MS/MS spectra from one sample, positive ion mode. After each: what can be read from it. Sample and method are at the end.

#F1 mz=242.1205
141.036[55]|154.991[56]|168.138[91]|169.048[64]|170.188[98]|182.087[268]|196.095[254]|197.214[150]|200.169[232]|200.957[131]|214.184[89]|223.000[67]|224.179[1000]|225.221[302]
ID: Ion formula probably C12H20NO2S+. This scan alone may not settle the call. Some main peaks are unassigned, so the spectrum may be mixed. Retention 10.3 min.

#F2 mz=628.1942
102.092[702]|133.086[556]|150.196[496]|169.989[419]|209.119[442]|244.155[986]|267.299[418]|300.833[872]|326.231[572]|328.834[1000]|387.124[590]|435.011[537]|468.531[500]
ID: Reads as siloxane background ion. This scan alone may not settle the call. Confidence 0.93. Retention 10.1 min.

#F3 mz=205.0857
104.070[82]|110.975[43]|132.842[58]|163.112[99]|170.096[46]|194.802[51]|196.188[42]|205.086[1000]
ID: Ion formula probably C12H13O3+. This scan alone may not settle the call. Retention 9.8 min.

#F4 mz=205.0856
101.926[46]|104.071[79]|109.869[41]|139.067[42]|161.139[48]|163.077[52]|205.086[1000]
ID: Ion formula probably C12H13O3+. This scan alone may not settle the call. Retention 10.4 min.

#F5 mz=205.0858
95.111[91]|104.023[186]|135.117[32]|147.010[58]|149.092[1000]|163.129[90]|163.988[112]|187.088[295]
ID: Ion formula probably C12H13O3+. This scan alone may not settle the call. Some main peaks are unassigned, so the spectrum may be mixed. Retention 10.2 min.

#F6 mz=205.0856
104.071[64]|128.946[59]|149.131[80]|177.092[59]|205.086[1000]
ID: Neutral losses: CO to 177.092. Ion formula probably C12H13O3+. This scan alone may not settle the call. Retention 9.9 min.

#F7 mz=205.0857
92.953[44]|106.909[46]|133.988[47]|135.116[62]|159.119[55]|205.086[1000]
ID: Ion formula probably C12H13O3+. This scan alone may not settle the call. Retention 10.1 min.

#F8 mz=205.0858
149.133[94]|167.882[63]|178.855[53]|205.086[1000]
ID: Ion formula probably C12H13O3+. This scan alone may not settle the call. Retention 10.2 min.

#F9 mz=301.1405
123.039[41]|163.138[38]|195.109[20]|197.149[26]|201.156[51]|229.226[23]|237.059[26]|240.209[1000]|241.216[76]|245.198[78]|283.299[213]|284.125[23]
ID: Ion formula probably C16H22NaO4+. This scan alone may not settle the call. Retention 10.2 min.

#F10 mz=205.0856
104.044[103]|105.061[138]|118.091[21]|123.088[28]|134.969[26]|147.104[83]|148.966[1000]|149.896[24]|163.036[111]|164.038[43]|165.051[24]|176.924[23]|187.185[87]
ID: Ion formula probably C12H13O3+. This scan alone may not settle the call. Some main peaks are unassigned, so the spectrum may be mixed. Retention 10.4 min.

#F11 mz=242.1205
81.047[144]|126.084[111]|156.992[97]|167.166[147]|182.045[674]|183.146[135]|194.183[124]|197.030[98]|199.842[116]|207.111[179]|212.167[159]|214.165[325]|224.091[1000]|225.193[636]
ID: Ion formula probably C12H20NO2S+. This scan alone may not settle the call. Some main peaks are unassigned, so the spectrum may be mixed. Retention 10.2 min.

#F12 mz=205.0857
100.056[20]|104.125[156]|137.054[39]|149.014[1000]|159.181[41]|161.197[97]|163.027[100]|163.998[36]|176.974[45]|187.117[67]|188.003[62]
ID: Ion formula probably C12H13O3+. This scan alone may not settle the call. Some main peaks are unassigned, so the spectrum may be mixed. Retention 9.8 min.

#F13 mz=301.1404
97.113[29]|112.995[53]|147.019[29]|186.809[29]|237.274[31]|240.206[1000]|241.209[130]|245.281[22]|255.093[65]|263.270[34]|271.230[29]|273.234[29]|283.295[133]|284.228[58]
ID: Ion formula probably C16H22NaO4+. This scan alone may not settle the call. Retention 10.1 min.

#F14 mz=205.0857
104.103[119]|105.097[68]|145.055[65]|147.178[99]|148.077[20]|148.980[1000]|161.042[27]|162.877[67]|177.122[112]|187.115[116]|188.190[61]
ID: Ion formula probably C12H13O3+. This scan alone may not settle the call. Some main peaks are unassigned, so the spectrum may be mixed. Retention 10.1 min.

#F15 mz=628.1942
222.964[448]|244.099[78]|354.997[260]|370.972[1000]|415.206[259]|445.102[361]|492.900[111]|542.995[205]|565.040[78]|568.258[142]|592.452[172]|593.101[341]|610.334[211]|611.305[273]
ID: Reads as siloxane background ion. This scan alone may not settle the call. Confidence 0.93. Retention 10.1 min.

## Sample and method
Acquired on: LTQ Velos ETD
Method: LC-MS/MS lipidomics positive mode
Run type: blank
Title: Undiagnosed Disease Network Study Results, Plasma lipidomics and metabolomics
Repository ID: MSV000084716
